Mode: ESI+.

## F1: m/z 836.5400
651.5314:100.0|207.9971:59.5|184.0724:52.1 (C5H15NO4P+)|341.3039:22.5 (C21H41O3+)|748.4919:17.5 (C42H71NO8P+ (C4H8O2 lost))|95.0854:14.9 (C7H11+)|749.4955:14.2|120.9658:11.8|91.0540:11.2 (C7H7+)|629.5466:10.9 (C41H73O4+)|109.1009:9.5 (C8H13+)|131.0853:8.1 (C10H11+)|652.5983:7.8 (C44H78NO2+)|119.0849:7.2 (C9H11+)|93.0695:6.9 (C7H9+)|105.0696:6.6 (C8H9+)|133.1008:6.3 (C10H13+)|123.1166:6.0 (C9H15+)
Assignment: A weak lead: PS 40:6, C46H78NO10P, [M+H]+. (p = 0.68). tR 23.6 min.

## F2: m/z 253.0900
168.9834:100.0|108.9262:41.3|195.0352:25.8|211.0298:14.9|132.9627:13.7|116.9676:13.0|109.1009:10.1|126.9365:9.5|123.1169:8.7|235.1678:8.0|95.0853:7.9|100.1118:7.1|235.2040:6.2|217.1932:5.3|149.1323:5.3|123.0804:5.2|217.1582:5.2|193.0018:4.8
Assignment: Fragments with one fitting formula: 149.1323 C11H17+, 123.1169 C9H15+, 123.0804 C8H11O+, 109.1009 C8H13+, 95.0853 C7H11+. No confident formula. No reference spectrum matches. tR 23.0 min.

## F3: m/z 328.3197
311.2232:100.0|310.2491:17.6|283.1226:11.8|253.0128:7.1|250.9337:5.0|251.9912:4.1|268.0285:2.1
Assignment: Composition C20H42NO2+; not identified further. Much of the strong signal is not assigned to this ion. tR 24.7 min.

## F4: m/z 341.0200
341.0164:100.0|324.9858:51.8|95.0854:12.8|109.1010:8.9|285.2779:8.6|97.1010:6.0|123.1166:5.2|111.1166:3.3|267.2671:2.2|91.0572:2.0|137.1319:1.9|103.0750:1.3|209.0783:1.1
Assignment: Fragments with one fitting formula: 123.1166 C9H15+, 111.1166 C8H15+, 109.1010 C8H13+, 97.1010 C7H13+, 95.0854 C7H11+. No confident formula. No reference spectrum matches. tR 26.5 min.

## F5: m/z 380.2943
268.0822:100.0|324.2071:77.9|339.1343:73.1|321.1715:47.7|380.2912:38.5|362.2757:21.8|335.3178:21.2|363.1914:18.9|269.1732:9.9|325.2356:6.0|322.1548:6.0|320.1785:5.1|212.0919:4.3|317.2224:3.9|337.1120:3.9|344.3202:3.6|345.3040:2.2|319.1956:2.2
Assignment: Composition C26H38NO+; not identified further. This scan alone may not settle the call. Much of the strong signal is not assigned to this ion. tR 23.1 min.

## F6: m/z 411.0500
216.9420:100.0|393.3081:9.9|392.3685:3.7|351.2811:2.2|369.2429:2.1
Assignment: Formula candidates: C15H19BrF3N2O3+ 0.87. If right, neutral C15H18BrF3N2O3, [M+H]+. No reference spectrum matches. tR 23.1 min.

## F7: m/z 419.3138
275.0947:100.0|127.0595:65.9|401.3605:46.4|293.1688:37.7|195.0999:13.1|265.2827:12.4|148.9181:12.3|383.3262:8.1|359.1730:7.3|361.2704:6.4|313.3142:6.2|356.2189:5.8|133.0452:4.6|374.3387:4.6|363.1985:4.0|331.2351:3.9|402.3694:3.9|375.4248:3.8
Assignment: Tentative composition C26H43O4+. This scan alone may not settle the call. Much of the strong signal is not assigned to this ion. tR 26.4 min.

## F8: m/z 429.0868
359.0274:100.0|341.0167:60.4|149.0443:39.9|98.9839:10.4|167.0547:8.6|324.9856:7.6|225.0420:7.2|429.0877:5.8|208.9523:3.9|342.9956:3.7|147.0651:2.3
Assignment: Likely siloxane background ion. (p = 0.95). tR 25.1 min.

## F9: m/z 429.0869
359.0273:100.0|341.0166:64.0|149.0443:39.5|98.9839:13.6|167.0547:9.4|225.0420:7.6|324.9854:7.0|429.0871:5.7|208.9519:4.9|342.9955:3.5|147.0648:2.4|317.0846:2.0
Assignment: Likely siloxane background ion. (p = 0.95). tR 26.9 min.

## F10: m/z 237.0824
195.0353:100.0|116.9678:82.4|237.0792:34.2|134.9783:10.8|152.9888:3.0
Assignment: Reads as calcium adduct ion (CaC8H21O3S+). (p = 0.93). tR 25.7 min.

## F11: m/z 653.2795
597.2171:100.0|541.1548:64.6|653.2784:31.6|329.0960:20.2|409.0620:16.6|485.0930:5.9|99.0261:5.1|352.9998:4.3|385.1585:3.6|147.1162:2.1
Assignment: Losses from the precursor: C4H8 to 597.2171. Formula candidates: C29H49O14S+ 0.20; C36H42N2NaO8+ 0.12. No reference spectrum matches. tR 24.1 min.

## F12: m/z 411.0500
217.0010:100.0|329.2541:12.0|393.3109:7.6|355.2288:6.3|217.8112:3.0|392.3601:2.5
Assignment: Formula candidates: C13H19N2O9S2+ 0.11. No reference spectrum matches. tR 27.3 min.

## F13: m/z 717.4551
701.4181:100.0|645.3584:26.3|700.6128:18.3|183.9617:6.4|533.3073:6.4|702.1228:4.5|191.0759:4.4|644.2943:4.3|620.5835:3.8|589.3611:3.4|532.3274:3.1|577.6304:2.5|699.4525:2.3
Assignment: Tentative composition C42H61N4O6+. This scan alone may not settle the call. Much of the strong signal is not assigned to this ion. tR 25.3 min.

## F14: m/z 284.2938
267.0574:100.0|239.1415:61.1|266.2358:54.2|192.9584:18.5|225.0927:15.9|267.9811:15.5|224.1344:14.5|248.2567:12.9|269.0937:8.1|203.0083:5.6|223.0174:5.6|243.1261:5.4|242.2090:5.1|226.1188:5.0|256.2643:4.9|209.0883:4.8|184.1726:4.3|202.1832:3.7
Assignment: Tentative composition C18H38NO+. Much of the strong signal is not assigned to this ion. tR 26.0 min.

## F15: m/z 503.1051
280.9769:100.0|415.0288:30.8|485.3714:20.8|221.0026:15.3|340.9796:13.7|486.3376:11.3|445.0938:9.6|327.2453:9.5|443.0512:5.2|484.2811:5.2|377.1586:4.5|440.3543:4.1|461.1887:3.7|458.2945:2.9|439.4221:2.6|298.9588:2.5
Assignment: Likely siloxane background ion. This scan alone may not settle the call. (p = 0.93). tR 22.7 min.

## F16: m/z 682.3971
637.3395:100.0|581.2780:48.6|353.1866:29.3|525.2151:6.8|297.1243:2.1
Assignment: Losses from the precursor: C2H7N to 637.3395. No confident formula. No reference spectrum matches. tR 23.5 min.

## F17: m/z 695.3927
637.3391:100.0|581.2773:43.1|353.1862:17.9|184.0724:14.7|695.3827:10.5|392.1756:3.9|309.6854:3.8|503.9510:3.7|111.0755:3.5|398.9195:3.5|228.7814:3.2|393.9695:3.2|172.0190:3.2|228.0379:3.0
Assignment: Formula candidates: C32H59N2O14+ 0.25. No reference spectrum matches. tR 23.5 min.

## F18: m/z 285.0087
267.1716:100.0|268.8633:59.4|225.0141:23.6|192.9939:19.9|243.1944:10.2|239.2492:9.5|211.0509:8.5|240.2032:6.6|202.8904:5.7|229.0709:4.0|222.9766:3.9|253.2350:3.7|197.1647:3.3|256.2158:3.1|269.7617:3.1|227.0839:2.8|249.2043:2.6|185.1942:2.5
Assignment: Likely inorganic or metal-containing ion. This scan alone may not settle the call. (p = 0.78). tR 27.0 min.

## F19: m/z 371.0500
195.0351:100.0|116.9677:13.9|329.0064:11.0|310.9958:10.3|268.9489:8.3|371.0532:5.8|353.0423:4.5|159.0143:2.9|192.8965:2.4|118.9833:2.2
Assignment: Formula candidates: C15H16FN2O4S2+ 0.36. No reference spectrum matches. tR 25.6 min.

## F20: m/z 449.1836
117.0097:100.0|243.0171:81.4 (C6H13O6P2+)|147.0200:48.4 (C5H8O3P+)|165.0304:32.8 (C5H10O4P+)|294.3143:32.8|213.0067:15.6 (C5H11O5P2+)|417.1576:15.5 (C19H31O6P2+ (CH4O lost))|179.0459:14.3 (C6H12O4P+)|197.0565:13.4|361.0955:12.3 (C15H23O6P2+ (C5H12O lost))|449.1805:11.2 (C20H35O7P2+ (precursor))|149.0356:10.8 (C5H10O3P+)|295.3179:9.4|97.0046:6.3 (CH6O3P+)|159.0198:6.1 (C6H8O3P+)|353.1870:5.7 (C19H30O4P+ (CH5O3P lost))|210.9913:5.4 (C5H9O5P2+)|215.0822:4.7 (C10H16O3P+)
Assignment: Tentative composition C20H35O7P2+. (p = 0.58). tR 24.5 min.

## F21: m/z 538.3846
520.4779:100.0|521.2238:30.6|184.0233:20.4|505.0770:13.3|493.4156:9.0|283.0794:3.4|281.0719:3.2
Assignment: Tentative composition C27H57NO7P+. Much of the strong signal is not assigned to this ion. tR 23.7 min.

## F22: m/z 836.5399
651.5313:100.0|207.9971:64.4|184.0725:58.4 (C5H15NO4P+)|341.3033:29.0 (C21H41O3+)|748.4897:22.3 (C42H71NO8P+ (C4H8O2 lost))|95.0852:15.5 (C7H11+)|749.4975:15.2|109.1008:12.4 (C8H13+)|120.9657:12.3|91.0539:12.0 (C7H7+)|629.5479:10.3 (C41H73O4+)|93.0696:10.3 (C7H9+)|131.0851:10.1 (C10H11+)|105.0697:8.7 (C8H9+)|119.0850:8.3 (C9H11+)|117.0697:7.5 (C9H9+)|133.1008:7.4 (C10H13+)|145.1007:7.2 (C11H13+)
Assignment: A weak lead: PS 40:6, C46H78NO10P, [M+H]+. (p = 0.67). tR 24.7 min.

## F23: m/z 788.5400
603.5551:100.0 (C36H75O6+)|771.5856:18.7|770.4977:12.4|183.9617:5.6|647.5449:2.5
Assignment: Tentative composition C42H79NO10P+. Likely class: Glycerophospholipids. (p = 0.85). tR 23.2 min.

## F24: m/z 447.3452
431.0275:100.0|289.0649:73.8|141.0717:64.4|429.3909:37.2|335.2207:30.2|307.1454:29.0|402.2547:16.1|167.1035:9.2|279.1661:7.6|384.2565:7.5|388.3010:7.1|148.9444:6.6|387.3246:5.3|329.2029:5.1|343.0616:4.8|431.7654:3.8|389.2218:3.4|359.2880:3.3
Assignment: Tentative composition C28H47O4+. Much of the strong signal is not assigned to this ion. tR 27.4 min.

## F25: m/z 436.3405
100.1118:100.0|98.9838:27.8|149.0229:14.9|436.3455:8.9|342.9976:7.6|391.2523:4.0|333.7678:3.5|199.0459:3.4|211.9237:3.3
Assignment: Fragments with one fitting formula: 100.1118 C6H14N+. Formula candidates: C26H46NO4+ 0.34. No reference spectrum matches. tR 26.8 min.

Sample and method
Organism: Mus musculus
Instrument: LTQ Orbitrap Velos
Preparation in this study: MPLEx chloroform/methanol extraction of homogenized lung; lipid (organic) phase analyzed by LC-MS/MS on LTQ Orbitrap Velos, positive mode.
Sample: time: 2 days; method: lipidomics LC-MS/MS positive mode, LTQ Orbitrap Velos; material: lung
Study: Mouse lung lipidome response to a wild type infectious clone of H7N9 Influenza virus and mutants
